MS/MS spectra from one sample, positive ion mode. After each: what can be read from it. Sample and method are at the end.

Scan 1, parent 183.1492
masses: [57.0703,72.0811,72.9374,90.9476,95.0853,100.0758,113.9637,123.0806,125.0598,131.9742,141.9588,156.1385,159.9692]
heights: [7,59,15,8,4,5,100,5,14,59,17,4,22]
Reads as inorganic or metal-containing ion. Confidence 0.80. Elutes at 3.2 min.

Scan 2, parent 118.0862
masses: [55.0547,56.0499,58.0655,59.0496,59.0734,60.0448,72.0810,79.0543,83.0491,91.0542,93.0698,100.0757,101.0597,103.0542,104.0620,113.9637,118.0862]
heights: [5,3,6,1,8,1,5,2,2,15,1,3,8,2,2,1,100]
Ion formula C5H12NO2+; adduct and structure open. Confidence 1.00. Elutes at 3.7 min.
Peak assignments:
  55.0547: C4H7+ (loss of CH5NO2)
  56.0499: C3H6N+ (loss of C2H6O2)
  58.0655: C3H8N+ (loss of C2H4O2)
  59.0496: C3H7O+ (loss of C2H5NO)
  60.0448: C2H6NO+ (loss of C3H6O)
  72.0810: C4H10N+ (loss of CH2O2)
  83.0491: C5H7O+ (loss of H2O + NH3)
  100.0757: C5H10NO+ (loss of H2O)
  101.0597: C5H9O2+ (loss of NH3)
  118.0862: precursor

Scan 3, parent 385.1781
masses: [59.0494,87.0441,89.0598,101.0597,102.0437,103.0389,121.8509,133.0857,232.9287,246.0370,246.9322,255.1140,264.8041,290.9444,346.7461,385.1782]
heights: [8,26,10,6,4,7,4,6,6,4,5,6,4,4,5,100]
Small ions: 103.0389 C4H7O3+, 101.0597 C5H9O2+, 89.0598 C4H9O2+, 87.0441 C4H7O2+, 59.0494 C3H7O+. Commonly read as 89.0598 (polyethylene glycol unit), though other structures fit. Ranked ion formulas (unconfirmed): C19H30O6P+ 0.11. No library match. Elutes at 3.7 min.

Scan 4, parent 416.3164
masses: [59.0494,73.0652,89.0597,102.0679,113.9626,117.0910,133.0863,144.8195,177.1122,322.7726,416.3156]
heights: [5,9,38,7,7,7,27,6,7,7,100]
Ion formula C26H42NO3+; adduct and structure open. Likely class: Steroids and steroid derivatives. This scan alone may not settle the call. Confidence 0.93. Elutes at 3.7 min.
Peak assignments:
  59.0494: C3H7O+
  73.0652: C4H9O+
  117.0910: C6H13O2+
  416.3156: precursor

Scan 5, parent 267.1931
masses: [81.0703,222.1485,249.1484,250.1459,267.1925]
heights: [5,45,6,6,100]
Ion formula C14H28NaO3+; adduct and structure open. This ion alone may not settle the call. Elutes at 4.0 min.

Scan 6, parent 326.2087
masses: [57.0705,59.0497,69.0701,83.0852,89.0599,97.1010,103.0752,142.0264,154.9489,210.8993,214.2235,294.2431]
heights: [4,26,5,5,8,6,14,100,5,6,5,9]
Small ions: 97.1010 C7H13+, 89.0599 C4H9O2+, 59.0497 C3H7O+. Ranked ion formulas (unconfirmed): C14H33NO5P+ 0.11. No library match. Elutes at 4.1 min.

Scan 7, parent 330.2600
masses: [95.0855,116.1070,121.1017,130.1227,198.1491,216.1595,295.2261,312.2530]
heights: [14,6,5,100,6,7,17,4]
Small ions: 130.1227 C7H16NO+, 121.1017 C9H13+, 116.1070 C6H14NO+, 95.0855 C7H11+. No confident formula. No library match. Elutes at 4.1 min.

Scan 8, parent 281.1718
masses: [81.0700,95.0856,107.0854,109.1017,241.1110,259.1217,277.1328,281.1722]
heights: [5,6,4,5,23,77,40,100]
Best ion formula, uncertain: C14H26NaO4+. The call may need more than this one scan. Much of the strong signal is not assigned to this ion. Elutes at 4.2 min.

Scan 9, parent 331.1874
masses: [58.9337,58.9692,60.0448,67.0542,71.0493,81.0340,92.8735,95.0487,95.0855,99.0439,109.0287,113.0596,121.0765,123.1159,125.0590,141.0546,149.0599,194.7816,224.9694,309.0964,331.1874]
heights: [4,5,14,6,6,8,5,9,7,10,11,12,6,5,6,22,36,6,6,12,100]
Best ion formula, uncertain: C18H28NaO4+. This ion alone may not settle the call. Confidence 0.85. Elutes at 4.5 min.
Peak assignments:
  67.0542: C5H7+
  71.0493: C4H7O+
  81.0340: C5H5O+
  95.0487: C6H7O+
  95.0855: C7H11+
  99.0439: C5H7O2+
  109.0287: C6H5O2+
  113.0596: C6H9O2+
  123.1159: C9H15+
  125.0590: C7H9O2+
  141.0546: C7H9O3+ (loss of C11H19NaO)
  149.0599: C9H9O2+ (loss of C9H19NaO2)
  331.1874: precursor

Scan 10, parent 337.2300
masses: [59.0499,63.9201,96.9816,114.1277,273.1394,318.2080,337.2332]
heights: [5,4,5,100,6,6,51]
Ranked ion formulas (unconfirmed): C19H33N2OS+ 0.58. Top candidate: [M+H]+ of C19H32N2OS. If C19H33N2OS+: assigned ions: 114.1277 C7H16N+, 59.0499 C3H7O+. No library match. Elutes at 4.6 min.

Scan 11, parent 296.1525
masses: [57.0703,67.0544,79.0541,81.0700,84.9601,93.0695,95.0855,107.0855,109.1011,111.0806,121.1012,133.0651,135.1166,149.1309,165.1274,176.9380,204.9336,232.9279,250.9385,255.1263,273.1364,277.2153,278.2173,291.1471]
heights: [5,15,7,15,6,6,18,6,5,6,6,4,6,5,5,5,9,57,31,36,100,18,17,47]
Small ions: 135.1166 C10H15+, 121.1012 C9H13+, 111.0806 C7H11O+, 109.1011 C8H13+, 107.0855 C8H11+, 95.0855 C7H11+, 93.0695 C7H9+, 81.0700 C6H9+, 79.0541 C6H7+, 67.0544 C5H7+. No confident formula. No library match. Elutes at 4.7 min.

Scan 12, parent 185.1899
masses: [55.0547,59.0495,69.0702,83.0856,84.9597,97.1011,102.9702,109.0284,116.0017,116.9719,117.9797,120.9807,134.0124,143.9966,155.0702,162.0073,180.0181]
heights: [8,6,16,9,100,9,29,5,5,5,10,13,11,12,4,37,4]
Ion formula C12H25O+; adduct and structure open. This ion alone may not settle the call. Much of the strong signal is not assigned to this ion. Elutes at 4.7 min.

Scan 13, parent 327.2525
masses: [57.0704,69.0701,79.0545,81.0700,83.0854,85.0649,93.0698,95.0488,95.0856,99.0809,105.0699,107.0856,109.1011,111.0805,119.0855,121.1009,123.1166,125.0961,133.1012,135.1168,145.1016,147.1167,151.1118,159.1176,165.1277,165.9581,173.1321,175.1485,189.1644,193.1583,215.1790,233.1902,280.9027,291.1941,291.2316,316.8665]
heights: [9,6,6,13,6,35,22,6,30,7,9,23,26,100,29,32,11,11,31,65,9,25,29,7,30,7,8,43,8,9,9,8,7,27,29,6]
Ion C19H35O4+, likely [M+H]+ of C19H34O4; structure open. Confidence 0.73. Elutes at 4.8 min.
Peak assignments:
  57.0704: C4H9+
  69.0701: C5H9+
  79.0545: C6H7+
  81.0700: C6H9+
  83.0854: C6H11+
  85.0649: C5H9O+
  93.0698: C7H9+
  95.0488: C6H7O+
  95.0856: C7H11+
  99.0809: C6H11O+
  105.0699: C8H9+
  107.0856: C8H11+
  109.1011: C8H13+
  111.0805: C7H11O+
  119.0855: C9H11+
  121.1009: C9H13+
  123.1166: C9H15+
  125.0961: C8H13O+
  133.1012: C10H13+ (loss of C9H22O4)
  135.1168: C10H15+ (loss of C9H20O4)
  145.1016: C11H13+ (loss of C8H22O4)
  147.1167: C11H15+ (loss of C8H20O4)
  151.1118: C10H15O+ (loss of C9H20O3)
  159.1176: C12H15+ (loss of C7H20O4)
  165.1277: C11H17O+ (loss of C8H18O3)
  173.1321: C13H17+ (loss of C6H18O4)
  175.1485: C13H19+ (loss of C6H16O4)
  193.1583: C13H21O+ (loss of C6H14O3)
  215.1790: C16H23+ (loss of C3H12O4)
  233.1902: C16H25O+ (loss of C3H10O3)
  291.2316: C19H31O2+ (loss of 2 H2O)

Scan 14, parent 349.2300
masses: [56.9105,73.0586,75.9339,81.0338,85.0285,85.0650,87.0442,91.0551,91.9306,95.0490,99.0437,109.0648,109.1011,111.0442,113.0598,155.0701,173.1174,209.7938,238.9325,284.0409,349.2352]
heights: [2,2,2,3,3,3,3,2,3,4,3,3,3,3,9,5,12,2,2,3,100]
Small ions: 113.0598 C6H9O2+, 111.0442 C6H7O2+, 109.1011 C8H13+, 109.0648 C7H9O+, 87.0442 C4H7O2+, 85.0650 C5H9O+, 85.0285 C4H5O2+, 81.0338 C5H5O+. No confident formula. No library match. Elutes at 4.8 min.

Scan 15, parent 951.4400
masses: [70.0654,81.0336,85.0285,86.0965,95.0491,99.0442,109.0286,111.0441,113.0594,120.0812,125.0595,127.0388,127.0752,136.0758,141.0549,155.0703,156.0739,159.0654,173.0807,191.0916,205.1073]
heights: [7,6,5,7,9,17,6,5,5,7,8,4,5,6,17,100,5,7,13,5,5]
Small ions: 155.0703 C8H11O3+, 141.0549 C7H9O3+, 136.0758 C8H10NO+, 127.0752 C7H11O2+, 120.0812 C8H10N+, 109.0286 C6H5O2+, 99.0442 C5H7O2+, 95.0491 C6H7O+, 86.0965 C5H12N+, 81.0336 C5H5O+, 70.0654 C4H8N+. No confident formula. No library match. Elutes at 5.0 min.

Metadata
Source: Homo sapiens
MS platform: Q Exactive
This injection: material: saliva; extract: 80% methanol; time: waking
Dataset: SEED - Saliva Dataset
Accession: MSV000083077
